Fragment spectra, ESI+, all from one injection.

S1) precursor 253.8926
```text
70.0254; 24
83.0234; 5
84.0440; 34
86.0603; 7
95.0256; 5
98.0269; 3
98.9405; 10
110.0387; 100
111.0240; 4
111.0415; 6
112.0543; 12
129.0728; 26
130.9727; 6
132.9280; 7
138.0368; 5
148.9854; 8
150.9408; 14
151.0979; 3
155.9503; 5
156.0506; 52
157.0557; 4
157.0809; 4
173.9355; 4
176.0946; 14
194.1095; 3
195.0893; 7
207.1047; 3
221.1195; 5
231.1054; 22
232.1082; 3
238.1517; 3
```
No confident formula. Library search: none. Retention 3.6 min.

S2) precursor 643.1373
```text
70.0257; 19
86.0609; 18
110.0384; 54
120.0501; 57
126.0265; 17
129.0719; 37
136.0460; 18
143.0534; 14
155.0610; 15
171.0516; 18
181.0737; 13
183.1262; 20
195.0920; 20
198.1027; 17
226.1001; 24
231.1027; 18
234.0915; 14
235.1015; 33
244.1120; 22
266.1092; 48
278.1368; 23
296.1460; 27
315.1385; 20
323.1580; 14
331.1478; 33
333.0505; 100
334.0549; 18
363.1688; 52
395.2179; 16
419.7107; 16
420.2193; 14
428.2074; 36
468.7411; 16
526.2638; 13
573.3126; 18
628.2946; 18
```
No confident formula. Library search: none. Retention 3.4 min.

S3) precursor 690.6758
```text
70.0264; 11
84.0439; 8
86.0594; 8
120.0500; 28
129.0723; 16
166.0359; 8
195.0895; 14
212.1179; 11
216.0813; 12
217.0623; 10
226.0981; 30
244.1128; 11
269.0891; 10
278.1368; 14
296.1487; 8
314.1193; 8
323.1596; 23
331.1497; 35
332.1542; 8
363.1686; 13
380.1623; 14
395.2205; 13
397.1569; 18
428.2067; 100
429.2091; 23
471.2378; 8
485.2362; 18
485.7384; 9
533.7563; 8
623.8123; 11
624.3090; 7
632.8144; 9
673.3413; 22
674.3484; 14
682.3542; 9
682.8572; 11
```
Small ions: 86.0594 C4H8NO+, 84.0439 C4H6NO+. No confident formula. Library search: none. Retention 3.7 min.

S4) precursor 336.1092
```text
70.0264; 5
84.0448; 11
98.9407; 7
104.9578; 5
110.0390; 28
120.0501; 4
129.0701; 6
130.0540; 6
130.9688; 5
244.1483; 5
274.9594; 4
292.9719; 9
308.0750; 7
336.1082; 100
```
Small ions: 129.0701 C10H9+, 84.0448 C4H6NO+. Commonly read as 84.0448 (glutamate or glutamine fragment), though other structures fit. No confident formula. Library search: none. Retention 4.8 min.

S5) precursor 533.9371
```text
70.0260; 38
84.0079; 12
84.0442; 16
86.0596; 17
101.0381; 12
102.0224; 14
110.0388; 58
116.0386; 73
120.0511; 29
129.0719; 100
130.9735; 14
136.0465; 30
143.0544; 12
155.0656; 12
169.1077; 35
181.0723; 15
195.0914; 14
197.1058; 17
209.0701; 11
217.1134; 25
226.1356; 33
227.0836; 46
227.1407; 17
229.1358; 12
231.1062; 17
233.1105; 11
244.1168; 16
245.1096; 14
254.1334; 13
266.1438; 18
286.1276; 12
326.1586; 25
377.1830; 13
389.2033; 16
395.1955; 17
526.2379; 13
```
Small ions: 169.1077 C7H13N4O+, 101.0381 C8H5+, 86.0596 C4H8NO+, 84.0442 C4H6NO+, 84.0079 C3H2NO2+. Commonly read as 84.0442 (glutamate or glutamine fragment), though other structures fit. No confident formula. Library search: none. Retention 3.5 min.

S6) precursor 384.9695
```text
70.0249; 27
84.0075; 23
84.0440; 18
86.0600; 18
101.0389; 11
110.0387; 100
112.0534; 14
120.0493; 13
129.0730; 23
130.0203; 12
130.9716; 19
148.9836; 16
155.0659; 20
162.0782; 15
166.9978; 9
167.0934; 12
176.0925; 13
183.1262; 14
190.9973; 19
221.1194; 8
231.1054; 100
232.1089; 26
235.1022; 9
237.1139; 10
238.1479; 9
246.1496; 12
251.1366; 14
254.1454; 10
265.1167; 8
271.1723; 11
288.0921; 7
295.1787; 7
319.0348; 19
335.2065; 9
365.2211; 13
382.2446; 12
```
Small ions: 101.0389 C8H5+, 86.0600 C4H8NO+, 84.0440 C4H6NO+, 84.0075 C3H2NO2+. Commonly read as 84.0440 (glutamate or glutamine fragment), though other structures fit. No confident formula. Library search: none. Retention 9.9 min.

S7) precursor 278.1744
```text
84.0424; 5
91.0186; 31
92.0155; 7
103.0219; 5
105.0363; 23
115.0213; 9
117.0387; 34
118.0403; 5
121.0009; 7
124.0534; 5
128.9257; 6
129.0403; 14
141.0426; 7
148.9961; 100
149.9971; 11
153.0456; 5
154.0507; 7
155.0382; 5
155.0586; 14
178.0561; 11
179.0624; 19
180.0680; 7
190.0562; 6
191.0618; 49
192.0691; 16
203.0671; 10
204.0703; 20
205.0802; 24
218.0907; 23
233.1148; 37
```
Mass differences fit C2H7N to 233.1148. Small ions: 154.0507 C7H8NO3+. No confident formula. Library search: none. Retention 5.3 min.

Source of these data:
Instrument: impact HD
Preparation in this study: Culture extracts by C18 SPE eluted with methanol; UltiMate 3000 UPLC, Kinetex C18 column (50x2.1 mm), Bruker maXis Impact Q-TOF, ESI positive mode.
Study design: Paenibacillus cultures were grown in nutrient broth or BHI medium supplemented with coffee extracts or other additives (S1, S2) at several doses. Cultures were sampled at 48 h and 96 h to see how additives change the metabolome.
Run details: run type: pooled QC
Data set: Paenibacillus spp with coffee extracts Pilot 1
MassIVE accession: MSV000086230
